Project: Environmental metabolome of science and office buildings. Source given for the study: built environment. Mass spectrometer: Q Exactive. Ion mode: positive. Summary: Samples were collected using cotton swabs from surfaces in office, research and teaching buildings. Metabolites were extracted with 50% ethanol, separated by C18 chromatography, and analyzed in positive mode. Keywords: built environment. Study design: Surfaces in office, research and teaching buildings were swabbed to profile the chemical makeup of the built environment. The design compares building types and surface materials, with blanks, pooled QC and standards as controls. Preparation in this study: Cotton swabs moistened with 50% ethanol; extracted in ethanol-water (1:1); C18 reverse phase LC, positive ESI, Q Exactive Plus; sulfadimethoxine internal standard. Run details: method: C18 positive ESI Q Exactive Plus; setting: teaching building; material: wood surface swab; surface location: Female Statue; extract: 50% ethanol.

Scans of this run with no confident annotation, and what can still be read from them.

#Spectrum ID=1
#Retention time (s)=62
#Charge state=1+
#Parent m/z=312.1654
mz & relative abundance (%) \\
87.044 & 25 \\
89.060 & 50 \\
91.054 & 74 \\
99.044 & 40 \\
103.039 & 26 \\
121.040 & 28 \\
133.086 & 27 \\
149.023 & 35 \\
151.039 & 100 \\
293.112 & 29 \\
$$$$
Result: Best ion formula, uncertain: C12H26NO8+. Another ion of the same compound would help confirm this.
Annotated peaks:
87.044 C4H7O2+
89.060 C4H9O2+
91.054 C7H7+
99.044 C5H7O2+
103.039 C4H7O3+
133.086 C6H13O3+
149.023 C8H5O3+
151.039 C8H7O3+

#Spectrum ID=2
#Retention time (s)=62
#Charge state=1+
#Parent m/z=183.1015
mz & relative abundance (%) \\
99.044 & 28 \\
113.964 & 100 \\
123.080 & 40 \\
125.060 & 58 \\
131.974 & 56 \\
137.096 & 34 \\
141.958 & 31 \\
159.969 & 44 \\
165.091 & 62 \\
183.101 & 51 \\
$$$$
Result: Ion C10H15O3+, likely [M+H]+ of C10H14O3; structure open.
Annotated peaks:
99.044 C5H7O2+
123.080 C8H11O+
125.060 C7H9O2+
137.096 C9H13O+
165.091 C10H13O2+
183.101 C10H15O3+ (precursor)

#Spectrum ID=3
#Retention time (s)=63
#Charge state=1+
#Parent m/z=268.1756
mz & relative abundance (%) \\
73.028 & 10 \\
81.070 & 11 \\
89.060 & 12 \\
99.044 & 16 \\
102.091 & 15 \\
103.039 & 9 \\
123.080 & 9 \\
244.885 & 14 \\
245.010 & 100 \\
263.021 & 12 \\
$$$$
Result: Best ion formula, uncertain: C11H26NO6+. A better scan would help confirm this.

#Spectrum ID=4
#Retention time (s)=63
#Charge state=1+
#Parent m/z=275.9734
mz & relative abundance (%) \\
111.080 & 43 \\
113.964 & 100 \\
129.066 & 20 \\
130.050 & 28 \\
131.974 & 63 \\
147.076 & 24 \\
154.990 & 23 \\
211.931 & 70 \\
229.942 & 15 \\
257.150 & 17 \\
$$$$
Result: Likely inorganic or metal-containing ion.

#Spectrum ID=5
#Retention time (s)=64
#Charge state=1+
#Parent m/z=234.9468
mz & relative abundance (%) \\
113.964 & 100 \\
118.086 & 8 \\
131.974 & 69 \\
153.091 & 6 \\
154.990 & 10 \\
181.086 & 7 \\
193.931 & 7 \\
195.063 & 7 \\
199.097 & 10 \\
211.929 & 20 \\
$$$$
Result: Probably not a sample metabolite as such: iron adduct ion, FeC4H7N2O4S+.

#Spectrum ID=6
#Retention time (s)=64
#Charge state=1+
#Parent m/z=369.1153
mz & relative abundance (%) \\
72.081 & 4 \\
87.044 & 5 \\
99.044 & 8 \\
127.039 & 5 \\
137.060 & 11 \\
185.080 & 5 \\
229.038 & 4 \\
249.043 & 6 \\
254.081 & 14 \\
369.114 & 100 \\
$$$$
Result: Best ion formula, uncertain: C15H22NaO9+. A better scan would help confirm this.
Annotated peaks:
87.044 C4H7O2+
99.044 C5H7O2+
127.039 C6H7O3+
137.060 C8H9O2+
185.080 C9H13O4+
369.114 C15H22NaO9+ (precursor)
Possible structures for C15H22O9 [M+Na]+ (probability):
aucubin, OCC1=CC(O)C2C=COC(OC3OC(CO)C(O)C(O)C3O)C12 18%
not listed 82%

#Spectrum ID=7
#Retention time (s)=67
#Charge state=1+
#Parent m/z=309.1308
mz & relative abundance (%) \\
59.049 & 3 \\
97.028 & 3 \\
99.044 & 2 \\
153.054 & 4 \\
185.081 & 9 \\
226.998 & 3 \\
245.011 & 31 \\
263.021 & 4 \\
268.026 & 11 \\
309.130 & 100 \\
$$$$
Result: Best ion formula, uncertain: C14H22NaO6+. Another ion of the same compound would help confirm this.

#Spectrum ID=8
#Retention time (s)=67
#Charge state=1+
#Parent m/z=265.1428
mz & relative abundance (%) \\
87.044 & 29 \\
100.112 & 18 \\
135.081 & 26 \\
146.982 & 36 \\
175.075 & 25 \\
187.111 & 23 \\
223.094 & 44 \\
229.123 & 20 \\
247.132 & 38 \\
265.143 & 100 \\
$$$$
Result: Ion C15H21O4+, likely [M+H]+ of C15H20O4; structure open.
Annotated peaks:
87.044 C4H7O2+
135.081 C9H11O+
175.075 C11H11O2+
187.111 C13H15O+
229.123 C15H17O2+
247.132 C15H19O3+
265.143 C15H21O4+ (precursor)

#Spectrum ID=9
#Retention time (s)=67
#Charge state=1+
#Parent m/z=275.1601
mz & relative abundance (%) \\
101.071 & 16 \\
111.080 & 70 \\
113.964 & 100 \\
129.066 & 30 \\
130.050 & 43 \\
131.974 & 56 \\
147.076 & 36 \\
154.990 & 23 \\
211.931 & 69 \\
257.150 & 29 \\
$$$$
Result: Ion C12H23N2O5+, likely [M+H]+ of C12H22N2O5; structure open.

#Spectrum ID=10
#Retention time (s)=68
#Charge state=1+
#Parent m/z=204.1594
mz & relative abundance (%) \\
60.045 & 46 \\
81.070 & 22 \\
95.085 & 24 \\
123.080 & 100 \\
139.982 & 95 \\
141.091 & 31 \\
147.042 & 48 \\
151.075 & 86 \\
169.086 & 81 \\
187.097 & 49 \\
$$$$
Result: Best ion formula, uncertain: C10H22NO3+. A better scan would help confirm this. Much of the strong signal is not assigned to this ion.

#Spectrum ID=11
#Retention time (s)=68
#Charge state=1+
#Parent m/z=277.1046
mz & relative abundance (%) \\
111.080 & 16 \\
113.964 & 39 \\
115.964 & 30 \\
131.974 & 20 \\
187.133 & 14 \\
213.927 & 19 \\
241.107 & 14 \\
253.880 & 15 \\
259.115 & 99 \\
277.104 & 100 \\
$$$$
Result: Small ions: 111.080 C7H11O+. Formula: undetermined. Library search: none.

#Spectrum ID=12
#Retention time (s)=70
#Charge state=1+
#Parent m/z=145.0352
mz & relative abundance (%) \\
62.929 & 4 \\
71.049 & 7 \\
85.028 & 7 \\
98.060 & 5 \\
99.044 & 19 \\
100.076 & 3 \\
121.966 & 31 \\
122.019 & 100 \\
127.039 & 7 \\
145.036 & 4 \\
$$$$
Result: Small ions: 99.044 C5H7O2+, 85.028 C4H5O2+, 71.049 C4H7O+. Formula: undetermined. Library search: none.

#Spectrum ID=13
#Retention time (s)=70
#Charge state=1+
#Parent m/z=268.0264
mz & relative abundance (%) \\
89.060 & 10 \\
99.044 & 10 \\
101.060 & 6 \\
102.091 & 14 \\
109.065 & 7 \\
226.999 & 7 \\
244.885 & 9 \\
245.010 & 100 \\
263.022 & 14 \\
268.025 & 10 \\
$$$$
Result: Small ions: 109.065 C7H9O+, 99.044 C5H7O2+. Formula: undetermined. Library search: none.

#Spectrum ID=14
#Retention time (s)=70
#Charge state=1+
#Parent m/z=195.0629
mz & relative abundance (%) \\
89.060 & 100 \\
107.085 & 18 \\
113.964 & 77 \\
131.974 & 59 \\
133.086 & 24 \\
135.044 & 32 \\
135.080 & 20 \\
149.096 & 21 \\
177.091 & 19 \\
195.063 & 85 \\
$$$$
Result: Best ion formula, uncertain: C8H12NaO4+. A better scan would help confirm this.

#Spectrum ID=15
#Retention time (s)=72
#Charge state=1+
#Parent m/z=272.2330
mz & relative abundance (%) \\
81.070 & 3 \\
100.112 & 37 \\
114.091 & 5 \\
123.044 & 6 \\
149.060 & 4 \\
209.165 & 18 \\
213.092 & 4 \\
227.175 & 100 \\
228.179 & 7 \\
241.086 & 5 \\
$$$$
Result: Mass differences fit C2H7N to 227.175. Small ions: 100.112 C6H14N+. Ranked ion formulas (unconfirmed): C14H30N3O2+ (score 0.33, explains 77%). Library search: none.

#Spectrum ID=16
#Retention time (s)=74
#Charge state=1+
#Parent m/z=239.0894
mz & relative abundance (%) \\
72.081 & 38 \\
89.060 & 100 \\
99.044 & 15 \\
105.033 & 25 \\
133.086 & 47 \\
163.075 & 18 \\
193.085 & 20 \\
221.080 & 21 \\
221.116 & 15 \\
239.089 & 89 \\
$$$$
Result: Ion C10H16NaO5+, likely [M+Na]+ of C10H16O5; structure open.
Annotated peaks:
89.060 C4H9O2+
99.044 C5H7O2+
105.033 C7H5O+
133.086 C6H13O3+
163.075 C10H11O2+
239.089 C10H16NaO5+ (precursor)

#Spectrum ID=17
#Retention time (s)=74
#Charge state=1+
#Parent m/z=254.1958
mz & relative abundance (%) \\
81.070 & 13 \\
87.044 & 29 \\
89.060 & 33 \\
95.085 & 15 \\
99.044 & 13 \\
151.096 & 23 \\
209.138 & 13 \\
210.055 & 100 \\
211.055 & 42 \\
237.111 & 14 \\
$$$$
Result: Best ion formula, uncertain: C11H28NO5+. A better scan would help confirm this.

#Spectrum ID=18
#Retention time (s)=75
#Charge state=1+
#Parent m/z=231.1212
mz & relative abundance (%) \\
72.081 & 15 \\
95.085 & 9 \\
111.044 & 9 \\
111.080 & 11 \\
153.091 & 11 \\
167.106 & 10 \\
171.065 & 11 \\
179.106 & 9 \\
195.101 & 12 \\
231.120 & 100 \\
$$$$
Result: Mass differences fit 2 H2O to 195.101. Small ions: 171.065 C8H11O4+, 153.091 C9H13O2+, 111.080 C7H11O+, 111.044 C6H7O2+, 95.085 C7H11+, 72.081 C4H10N+. Formula: undetermined. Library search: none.

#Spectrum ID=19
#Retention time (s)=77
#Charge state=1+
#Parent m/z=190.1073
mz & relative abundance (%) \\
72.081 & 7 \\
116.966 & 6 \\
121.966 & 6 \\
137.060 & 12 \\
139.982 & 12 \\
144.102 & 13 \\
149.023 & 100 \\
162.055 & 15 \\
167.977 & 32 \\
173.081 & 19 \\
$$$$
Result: Ion C8H16NO4+, likely [M+NH4]+ of C8H12O4; structure open. Much of the strong signal is not assigned to this ion.

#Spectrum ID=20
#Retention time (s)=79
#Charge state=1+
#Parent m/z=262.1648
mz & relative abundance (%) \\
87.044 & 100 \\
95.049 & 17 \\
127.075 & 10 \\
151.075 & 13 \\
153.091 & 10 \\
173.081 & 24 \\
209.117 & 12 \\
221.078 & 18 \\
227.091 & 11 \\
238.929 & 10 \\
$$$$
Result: Best ion formula, uncertain: C12H24NO5+.
Annotated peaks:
87.044 C4H7O2+
95.049 C6H7O+
127.075 C7H11O2+
151.075 C9H11O2+
153.091 C9H13O2+
173.081 C8H13O4+
209.117 C12H17O3+

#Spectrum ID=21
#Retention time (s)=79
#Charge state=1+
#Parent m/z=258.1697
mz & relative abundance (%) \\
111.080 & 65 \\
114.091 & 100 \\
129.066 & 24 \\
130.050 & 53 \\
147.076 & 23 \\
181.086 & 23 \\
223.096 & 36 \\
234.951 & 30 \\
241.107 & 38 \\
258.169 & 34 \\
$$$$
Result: Best ion formula, uncertain: C13H24NO4+.
Annotated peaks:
111.080 C7H11O+
181.086 C10H13O3+
258.169 C13H24NO4+ (precursor)

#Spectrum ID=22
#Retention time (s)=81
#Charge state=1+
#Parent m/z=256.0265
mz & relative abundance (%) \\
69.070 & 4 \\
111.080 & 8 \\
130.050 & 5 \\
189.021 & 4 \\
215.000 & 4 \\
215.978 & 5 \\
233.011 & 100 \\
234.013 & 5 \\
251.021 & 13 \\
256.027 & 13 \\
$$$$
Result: Probably not a sample metabolite as such: iron adduct ion, FeC9H14NO4+.

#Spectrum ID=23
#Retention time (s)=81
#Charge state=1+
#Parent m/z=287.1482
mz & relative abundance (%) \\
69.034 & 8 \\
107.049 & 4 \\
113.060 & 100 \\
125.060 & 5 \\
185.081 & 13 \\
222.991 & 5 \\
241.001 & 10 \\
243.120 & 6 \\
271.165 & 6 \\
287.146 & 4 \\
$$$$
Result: Ion C14H23O6+, likely [M+H]+ of C14H22O6; structure open.
Annotated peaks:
69.034 C4H5O+
107.049 C7H7O+
113.060 C6H9O2+
125.060 C7H9O2+
185.081 C9H13O4+
287.146 C14H23O6+ (precursor)
Possible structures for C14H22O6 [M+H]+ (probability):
C=C(C)C(=O)OCCOCCOCCOC(=O)C(=C)C 53%
CC=CC(=O)OCCOCCOCCOC(=O)C=CC 4%
not listed 43%

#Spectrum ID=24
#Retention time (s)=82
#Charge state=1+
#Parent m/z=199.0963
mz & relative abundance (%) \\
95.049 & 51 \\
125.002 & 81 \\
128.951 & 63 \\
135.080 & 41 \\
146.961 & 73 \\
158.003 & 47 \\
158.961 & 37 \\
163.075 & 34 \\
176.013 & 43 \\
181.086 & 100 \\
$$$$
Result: Ion C10H15O4+, likely [M+H]+ of C10H14O4; structure open. Much of the strong signal is not assigned to this ion.

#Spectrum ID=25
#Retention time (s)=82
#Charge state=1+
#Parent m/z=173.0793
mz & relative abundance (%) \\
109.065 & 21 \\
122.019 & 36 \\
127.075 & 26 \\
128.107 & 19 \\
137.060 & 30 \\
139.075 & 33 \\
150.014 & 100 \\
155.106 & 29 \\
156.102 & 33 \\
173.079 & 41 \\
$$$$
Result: Small ions: 139.075 C8H11O2+, 127.075 C7H11O2+, 109.065 C7H9O+. Formula: undetermined. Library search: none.

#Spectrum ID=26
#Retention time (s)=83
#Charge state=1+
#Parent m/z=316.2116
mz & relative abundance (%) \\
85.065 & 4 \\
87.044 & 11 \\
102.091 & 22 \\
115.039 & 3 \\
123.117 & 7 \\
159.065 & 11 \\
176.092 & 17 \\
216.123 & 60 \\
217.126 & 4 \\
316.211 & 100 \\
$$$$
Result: Tentatively COC(=O)CCC(=O)OCCN1C(C)(C)CC(O)CC1(C)C (C16H29NO5, [M+H]+).
Annotated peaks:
85.065 C5H9O+
87.044 C4H7O2+
102.091 C5H12NO+
115.039 C5H7O3+
123.117 C9H15+
159.065 C7H11O4+
176.092 C7H14NO4+
216.123 C10H18NO4+
316.211 C16H30NO5+ (precursor)
Possible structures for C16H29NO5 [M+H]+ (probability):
COC(=O)CCC(=O)OCCN1C(C)(C)CC(O)CC1(C)C 64%
C=C(CC(=O)OC)OOCCN1C(C)(C)CC(O)CC1(C)C 6%
COC(=O)CCC(=O)OCCN1C(C)(C)CCC(O)C1(C)C 3%
not listed 27%

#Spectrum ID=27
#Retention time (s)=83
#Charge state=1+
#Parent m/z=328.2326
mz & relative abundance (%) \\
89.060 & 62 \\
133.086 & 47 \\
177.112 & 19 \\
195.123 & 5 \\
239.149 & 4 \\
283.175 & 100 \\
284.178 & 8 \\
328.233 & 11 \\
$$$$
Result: Tentatively CCOCCOCCOCCOCCOCCOCCO (C14H30O7, [M+NH4]+). Class: Organooxygen compounds.
Annotated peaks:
89.060 C4H9O2+
133.086 C6H13O3+
177.112 C8H17O4+
195.123 C8H19O5+
283.175 C12H27O7+
328.233 C14H34NO7+ (precursor)
Possible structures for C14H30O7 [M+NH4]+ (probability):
CCOCCOCCOCCOCCOCCOCCO 63%
not listed 37%

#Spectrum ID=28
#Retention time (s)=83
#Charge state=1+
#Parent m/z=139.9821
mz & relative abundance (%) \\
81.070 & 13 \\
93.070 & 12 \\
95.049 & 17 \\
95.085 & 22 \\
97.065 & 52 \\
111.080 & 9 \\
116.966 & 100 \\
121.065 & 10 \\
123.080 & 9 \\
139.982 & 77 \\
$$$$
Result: Formula: undetermined. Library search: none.

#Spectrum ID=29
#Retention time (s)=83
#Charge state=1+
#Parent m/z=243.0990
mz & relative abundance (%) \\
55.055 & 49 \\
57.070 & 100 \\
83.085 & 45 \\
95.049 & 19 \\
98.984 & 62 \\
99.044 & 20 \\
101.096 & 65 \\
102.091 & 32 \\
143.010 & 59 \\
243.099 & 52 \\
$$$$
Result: Tentatively 2-butoxyethyl 2-hydroxyethyl hydrogen phosphate, CCCCOCCOP(=O)(O)OCCO (C8H19O6P, [M+H]+). Class: Organic phosphoric acids and derivatives.
Annotated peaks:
55.055 C4H7+
57.070 C4H9+
83.085 C6H11+
95.049 C6H7O+
98.984 H4O4P+
99.044 C5H7O2+
101.096 C6H13O+
143.010 C2H8O5P+
243.099 C8H20O6P+ (precursor)
Possible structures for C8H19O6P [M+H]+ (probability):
2-butoxyethyl 2-hydroxyethyl hydrogen phosphate, CCCCOCCOP(=O)(O)OCCO 69%
2-(2-butoxyethoxy)ethyl dihydrogen phosphate, CCCCOCCOCCOP(=O)(O)O 5%
not listed 26%

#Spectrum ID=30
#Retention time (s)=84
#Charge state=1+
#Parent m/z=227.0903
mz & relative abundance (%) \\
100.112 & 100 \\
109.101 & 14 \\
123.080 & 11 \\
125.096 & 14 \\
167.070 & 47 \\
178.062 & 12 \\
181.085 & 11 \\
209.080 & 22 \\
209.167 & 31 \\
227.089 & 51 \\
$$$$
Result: Mass differences fit H2O to 209.080, CH2O2 to 181.085, C2H4O2 to 167.070. Small ions: 125.096 C8H13O+, 123.080 C8H11O+, 109.101 C8H13+. Formula: undetermined. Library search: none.
